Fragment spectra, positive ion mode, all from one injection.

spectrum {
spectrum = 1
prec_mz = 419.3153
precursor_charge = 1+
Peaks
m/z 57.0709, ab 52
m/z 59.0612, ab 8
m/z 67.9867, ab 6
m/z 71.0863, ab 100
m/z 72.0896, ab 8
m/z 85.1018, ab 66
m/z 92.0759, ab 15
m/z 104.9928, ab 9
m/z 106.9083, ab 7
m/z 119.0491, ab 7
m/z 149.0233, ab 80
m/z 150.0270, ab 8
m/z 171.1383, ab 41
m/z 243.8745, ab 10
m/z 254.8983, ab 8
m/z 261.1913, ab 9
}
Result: By mass alone: 171.1383 C10H19O2+, 85.1018 C6H13+, 71.0863 C5H11+, 59.0612 C2H7N2+. It comes off at 9.0 min. Energy setting: 30.

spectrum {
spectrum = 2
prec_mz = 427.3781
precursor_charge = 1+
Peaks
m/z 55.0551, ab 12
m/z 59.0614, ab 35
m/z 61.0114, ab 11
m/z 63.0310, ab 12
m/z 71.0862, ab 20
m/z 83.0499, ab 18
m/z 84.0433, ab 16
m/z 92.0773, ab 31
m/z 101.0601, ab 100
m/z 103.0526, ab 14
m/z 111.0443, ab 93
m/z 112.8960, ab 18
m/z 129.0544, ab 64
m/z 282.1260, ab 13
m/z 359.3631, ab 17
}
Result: C26H51O4+; most likely C26H50O4 as [M+H]+. No structure assigned. Class: Fatty Acyls. Estimated probability 0.91. It comes off at 9.0 min. Energy setting: 30.
Ranked candidates for C26H50O4 [M+H]+: 0.21 bis(8-methylnonyl) hexanedioate, CC(C)CCCCCCCOC(=O)CCCCC(=O)OCCCCCCCC(C)C | 0.08 didecyl hexanedioate, CCCCCCCCCCOC(=O)CCCCC(=O)OCCCCCCCCCC | 0.03 bis(5-methyl-2-propan-2-ylhexyl) hexanedioate, CC(C)CCC(COC(=O)CCCCC(=O)OCC(CCC(C)C)C(C)C)C(C)C | 0.68 other
Peak formulas, by exact mass: 129.0544 C6H9O3+ | 111.0443 C6H7O2+ | 101.0601 C5H9O2+ | 83.0499 C5H7O+ | 71.0862 C5H11+ | 55.0551 C4H7+

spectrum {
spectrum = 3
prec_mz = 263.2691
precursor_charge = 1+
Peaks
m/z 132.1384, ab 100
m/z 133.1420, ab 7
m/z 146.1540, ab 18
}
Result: C14H35N2O2+; most likely C7H17NO as [2M+H]+. No structure assigned. Another ion of the same compound would help confirm this. Estimated probability 0.73. It comes off at 9.0 min. Energy setting: 30.
Peak formulas, by exact mass: 146.1540 C8H20NO+ | 132.1384 C7H18NO+

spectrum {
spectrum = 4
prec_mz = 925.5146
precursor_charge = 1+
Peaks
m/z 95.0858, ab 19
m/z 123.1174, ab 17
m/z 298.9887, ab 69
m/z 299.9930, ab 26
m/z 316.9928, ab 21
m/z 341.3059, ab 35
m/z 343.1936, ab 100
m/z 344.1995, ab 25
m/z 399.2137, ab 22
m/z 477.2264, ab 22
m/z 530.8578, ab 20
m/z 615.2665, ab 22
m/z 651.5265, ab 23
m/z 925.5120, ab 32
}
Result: Tentative composition C48H77O17+. It comes off at 9.0 min. Energy setting: 30.

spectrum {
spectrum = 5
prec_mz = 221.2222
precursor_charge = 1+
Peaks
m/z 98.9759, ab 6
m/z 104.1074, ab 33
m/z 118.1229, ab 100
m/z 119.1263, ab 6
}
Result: By mass alone: 118.1229 C6H16NO+, 104.1074 C5H14NO+. Often a marker: 104.1074 (choline); isomers are possible. It comes off at 9.0 min. Energy setting: 30.

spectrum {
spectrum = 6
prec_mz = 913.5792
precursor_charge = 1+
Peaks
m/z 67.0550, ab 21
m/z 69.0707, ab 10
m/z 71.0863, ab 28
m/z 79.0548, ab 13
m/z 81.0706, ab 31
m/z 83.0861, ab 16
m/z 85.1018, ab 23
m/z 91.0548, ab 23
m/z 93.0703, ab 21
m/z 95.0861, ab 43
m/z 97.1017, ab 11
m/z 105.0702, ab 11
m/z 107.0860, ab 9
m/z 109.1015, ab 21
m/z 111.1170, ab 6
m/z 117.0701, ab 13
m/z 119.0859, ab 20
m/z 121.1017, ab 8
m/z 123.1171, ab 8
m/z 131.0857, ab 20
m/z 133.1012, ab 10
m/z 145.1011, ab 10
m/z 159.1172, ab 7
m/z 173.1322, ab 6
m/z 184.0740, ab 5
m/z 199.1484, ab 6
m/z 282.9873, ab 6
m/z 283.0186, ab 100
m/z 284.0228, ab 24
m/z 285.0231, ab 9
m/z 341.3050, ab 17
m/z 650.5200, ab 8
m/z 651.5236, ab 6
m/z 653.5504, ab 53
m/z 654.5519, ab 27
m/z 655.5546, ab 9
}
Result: By mass alone: 159.1172 C12H15+, 133.1012 C10H13+, 131.0857 C10H11+, 123.1171 C9H15+, 121.1017 C9H13+, 119.0859 C9H11+, 117.0701 C9H9+, 111.1170 C8H15+, 109.1015 C8H13+, 107.0860 C8H11+, 105.0702 C8H9+, 97.1017 C7H13+, 95.0861 C7H11+, 93.0703 C7H9+, 91.0548 C7H7+, 85.1018 C6H13+, 83.0861 C6H11+, 81.0706 C6H9+, 79.0548 C6H7+, 71.0863 C5H11+, 69.0707 C5H9+, 67.0550 C5H7+. Often a marker: 91.0548 (benzyl or tropylium); isomers are possible. It comes off at 9.0 min. Energy setting: 30.

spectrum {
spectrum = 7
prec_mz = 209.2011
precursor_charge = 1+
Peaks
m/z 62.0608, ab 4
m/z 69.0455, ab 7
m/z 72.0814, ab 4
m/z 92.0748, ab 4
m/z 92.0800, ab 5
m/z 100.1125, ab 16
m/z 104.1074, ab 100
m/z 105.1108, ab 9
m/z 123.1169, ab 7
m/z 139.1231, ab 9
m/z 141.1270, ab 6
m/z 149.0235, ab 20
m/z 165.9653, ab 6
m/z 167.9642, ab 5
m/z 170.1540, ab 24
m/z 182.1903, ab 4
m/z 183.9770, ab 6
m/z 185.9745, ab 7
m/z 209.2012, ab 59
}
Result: Tentative composition C13H25N2+. The call may need more than this one scan. Some main peaks are unassigned, so the spectrum may be mixed. It comes off at 9.0 min. Energy setting: 30.

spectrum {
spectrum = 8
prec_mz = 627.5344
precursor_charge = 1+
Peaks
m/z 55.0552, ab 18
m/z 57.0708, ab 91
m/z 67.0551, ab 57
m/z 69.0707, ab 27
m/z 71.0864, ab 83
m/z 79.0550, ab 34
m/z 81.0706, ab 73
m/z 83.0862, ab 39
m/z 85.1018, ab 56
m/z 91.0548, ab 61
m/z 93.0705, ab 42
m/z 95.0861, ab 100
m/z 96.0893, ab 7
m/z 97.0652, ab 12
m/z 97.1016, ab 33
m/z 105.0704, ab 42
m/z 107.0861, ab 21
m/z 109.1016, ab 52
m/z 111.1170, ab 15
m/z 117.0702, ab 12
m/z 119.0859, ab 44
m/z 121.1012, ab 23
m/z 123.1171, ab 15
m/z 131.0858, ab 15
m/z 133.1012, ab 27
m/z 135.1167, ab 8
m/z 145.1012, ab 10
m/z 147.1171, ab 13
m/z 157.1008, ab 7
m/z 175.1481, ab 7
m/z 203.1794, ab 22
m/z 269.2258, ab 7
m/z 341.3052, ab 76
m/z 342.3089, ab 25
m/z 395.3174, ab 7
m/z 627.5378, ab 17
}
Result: Tentative composition C41H71O4+. Estimated probability 0.51. It comes off at 9.1 min. Energy setting: 30.
Peak formulas, by exact mass: 627.5378 precursor | 395.3174 C24H43O4+ | 203.1794 C15H23+ | 175.1481 C13H19+ | 147.1171 C11H15+ | 145.1012 C11H13+ | 135.1167 C10H15+ | 133.1012 C10H13+ | 131.0858 C10H11+ | 123.1171 C9H15+ | 121.1012 C9H13+ | 119.0859 C9H11+ | 117.0702 C9H9+ | 111.1170 C8H15+ | 109.1016 C8H13+ | 107.0861 C8H11+ | 105.0704 C8H9+ | 97.1016 C7H13+ | 97.0652 C6H9O+ | 95.0861 C7H11+ | 93.0705 C7H9+ | 91.0548 C7H7+ | 85.1018 C6H13+ | 83.0862 C6H11+ | 81.0706 C6H9+ | 79.0550 C6H7+ | 71.0864 C5H11+ | 69.0707 C5H9+ | 67.0551 C5H7+ | 57.0708 C4H9+ | 55.0552 C4H7+

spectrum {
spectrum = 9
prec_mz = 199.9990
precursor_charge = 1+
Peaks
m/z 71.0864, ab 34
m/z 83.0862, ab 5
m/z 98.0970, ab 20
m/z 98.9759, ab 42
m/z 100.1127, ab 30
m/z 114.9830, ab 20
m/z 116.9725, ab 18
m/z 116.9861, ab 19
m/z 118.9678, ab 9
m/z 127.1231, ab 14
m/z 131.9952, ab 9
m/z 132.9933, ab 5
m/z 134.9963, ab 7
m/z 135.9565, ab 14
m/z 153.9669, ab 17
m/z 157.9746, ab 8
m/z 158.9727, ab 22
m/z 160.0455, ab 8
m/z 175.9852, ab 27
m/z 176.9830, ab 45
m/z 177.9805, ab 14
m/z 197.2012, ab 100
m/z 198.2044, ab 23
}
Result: No confident match or formula. The spectrum may be mixed. It comes off at 9.1 min. Energy setting: 30.

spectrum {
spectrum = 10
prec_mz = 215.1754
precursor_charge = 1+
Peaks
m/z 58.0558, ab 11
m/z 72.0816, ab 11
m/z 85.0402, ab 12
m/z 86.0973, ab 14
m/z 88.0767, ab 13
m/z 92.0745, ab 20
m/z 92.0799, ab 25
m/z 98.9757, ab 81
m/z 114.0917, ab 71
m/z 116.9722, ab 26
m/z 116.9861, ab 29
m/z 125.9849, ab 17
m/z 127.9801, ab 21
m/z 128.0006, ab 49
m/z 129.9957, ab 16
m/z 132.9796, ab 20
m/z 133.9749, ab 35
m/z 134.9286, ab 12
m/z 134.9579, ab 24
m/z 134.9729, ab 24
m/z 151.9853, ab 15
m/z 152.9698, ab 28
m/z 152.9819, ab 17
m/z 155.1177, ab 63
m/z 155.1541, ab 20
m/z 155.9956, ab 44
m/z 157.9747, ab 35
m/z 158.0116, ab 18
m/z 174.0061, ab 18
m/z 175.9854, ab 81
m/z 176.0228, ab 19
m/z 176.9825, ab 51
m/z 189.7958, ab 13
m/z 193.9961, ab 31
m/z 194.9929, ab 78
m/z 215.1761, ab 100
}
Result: Tentative composition C11H23N2O2+. The call may need more than this one scan. Some main peaks are unassigned, so the spectrum may be mixed. It comes off at 9.1 min. Energy setting: 30.

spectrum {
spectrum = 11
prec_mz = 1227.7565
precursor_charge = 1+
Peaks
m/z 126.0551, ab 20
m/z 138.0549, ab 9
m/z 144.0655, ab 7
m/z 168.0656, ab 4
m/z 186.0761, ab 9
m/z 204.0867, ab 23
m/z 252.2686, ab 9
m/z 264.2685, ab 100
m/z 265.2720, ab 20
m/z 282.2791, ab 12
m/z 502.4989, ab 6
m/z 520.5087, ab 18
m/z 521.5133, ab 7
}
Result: Ion formula C60H111N2O23+; adduct and structure open. It comes off at 9.1 min. Energy setting: 30.

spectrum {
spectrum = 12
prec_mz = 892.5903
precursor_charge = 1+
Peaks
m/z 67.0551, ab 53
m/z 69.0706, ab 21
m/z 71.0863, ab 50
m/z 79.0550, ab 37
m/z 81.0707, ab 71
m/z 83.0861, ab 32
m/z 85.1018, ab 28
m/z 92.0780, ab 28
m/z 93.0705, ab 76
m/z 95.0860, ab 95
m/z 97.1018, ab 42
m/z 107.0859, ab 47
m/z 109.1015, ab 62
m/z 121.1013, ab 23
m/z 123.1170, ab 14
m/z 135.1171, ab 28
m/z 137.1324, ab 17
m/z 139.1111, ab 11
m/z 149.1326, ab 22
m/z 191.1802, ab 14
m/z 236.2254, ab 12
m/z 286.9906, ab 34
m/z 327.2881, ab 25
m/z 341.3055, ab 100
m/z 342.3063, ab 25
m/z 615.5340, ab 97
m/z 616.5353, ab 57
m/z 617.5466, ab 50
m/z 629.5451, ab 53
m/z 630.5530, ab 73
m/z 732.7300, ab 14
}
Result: Tentative composition C46H87NO13P+. Estimated probability 0.86. It comes off at 9.1 min. Energy setting: 30.
Peak formulas, by exact mass: 341.3055 C21H41O3+ | 191.1802 C14H23+ | 149.1326 C11H17+ | 137.1324 C10H17+ | 135.1171 C10H15+ | 123.1170 C9H15+ | 121.1013 C9H13+ | 109.1015 C8H13+ | 107.0859 C8H11+ | 97.1018 C7H13+ | 95.0860 C7H11+ | 93.0705 C7H9+ | 85.1018 C6H13+ | 83.0861 C6H11+ | 81.0707 C6H9+ | 79.0550 C6H7+ | 71.0863 C5H11+ | 69.0706 C5H9+ | 67.0551 C5H7+

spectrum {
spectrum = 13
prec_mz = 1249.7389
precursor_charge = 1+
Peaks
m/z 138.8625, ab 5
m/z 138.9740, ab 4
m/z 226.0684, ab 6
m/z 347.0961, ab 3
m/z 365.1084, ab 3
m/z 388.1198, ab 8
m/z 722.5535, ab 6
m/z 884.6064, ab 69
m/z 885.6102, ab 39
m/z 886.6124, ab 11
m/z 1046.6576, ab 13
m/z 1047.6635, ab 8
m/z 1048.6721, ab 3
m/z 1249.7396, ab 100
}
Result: Ion formula C60H110N2NaO23+; adduct and structure open. It comes off at 9.1 min. Energy setting: 30.

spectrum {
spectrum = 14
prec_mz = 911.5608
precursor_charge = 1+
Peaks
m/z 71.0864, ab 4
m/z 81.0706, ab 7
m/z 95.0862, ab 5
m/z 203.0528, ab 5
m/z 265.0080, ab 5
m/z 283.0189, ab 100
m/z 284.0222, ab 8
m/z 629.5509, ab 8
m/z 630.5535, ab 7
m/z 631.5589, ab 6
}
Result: Ion formula C47H85NaO13P+; adduct and structure open. It comes off at 9.1 min. Energy setting: 30.

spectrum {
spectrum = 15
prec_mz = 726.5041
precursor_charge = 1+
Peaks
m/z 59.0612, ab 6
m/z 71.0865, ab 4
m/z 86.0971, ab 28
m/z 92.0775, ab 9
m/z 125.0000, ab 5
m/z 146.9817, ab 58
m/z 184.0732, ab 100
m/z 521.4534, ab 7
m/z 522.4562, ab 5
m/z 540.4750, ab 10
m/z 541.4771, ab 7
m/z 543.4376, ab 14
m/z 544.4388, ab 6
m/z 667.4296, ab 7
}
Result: Tentative composition C38H74NNaO8P+. This scan alone may not settle the call. Estimated probability 0.75. It comes off at 9.1 min. Energy setting: 30.
Peak formulas, by exact mass: 541.4771 C33H66O3P+ | 146.9817 C2H5NaO4P+ | 86.0971 C5H12N+ | 71.0865 C5H11+

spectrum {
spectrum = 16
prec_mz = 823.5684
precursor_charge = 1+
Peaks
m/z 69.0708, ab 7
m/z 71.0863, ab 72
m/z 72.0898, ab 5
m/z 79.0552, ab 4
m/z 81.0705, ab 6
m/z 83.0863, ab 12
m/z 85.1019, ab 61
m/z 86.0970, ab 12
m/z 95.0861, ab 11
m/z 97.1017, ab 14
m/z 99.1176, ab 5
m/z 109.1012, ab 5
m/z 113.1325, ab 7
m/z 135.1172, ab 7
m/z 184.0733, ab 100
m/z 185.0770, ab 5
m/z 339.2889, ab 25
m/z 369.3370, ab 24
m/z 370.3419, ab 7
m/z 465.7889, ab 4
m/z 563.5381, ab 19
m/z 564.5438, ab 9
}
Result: By mass alone: 135.1172 C10H15+, 113.1325 C8H17+, 109.1012 C8H13+, 97.1017 C7H13+, 95.0861 C7H11+, 86.0970 C5H12N+, 85.1019 C6H13+, 83.0863 C6H11+, 81.0705 C6H9+, 71.0863 C5H11+. It comes off at 9.1 min. Energy setting: 30.

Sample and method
Organism or sample type: Homo sapiens
Mass spectrometer: Thermo Q Exactive Orbitrap
Strain: THP1
Genotype: IFITM3 overexpression
Material: cultured cells
This injection: chromatography: Reversed phase; ACQUITY UPLC HSS T3 (150 x 2.1mm,1.8um); group: THP1 Oe-IFITM3
Title: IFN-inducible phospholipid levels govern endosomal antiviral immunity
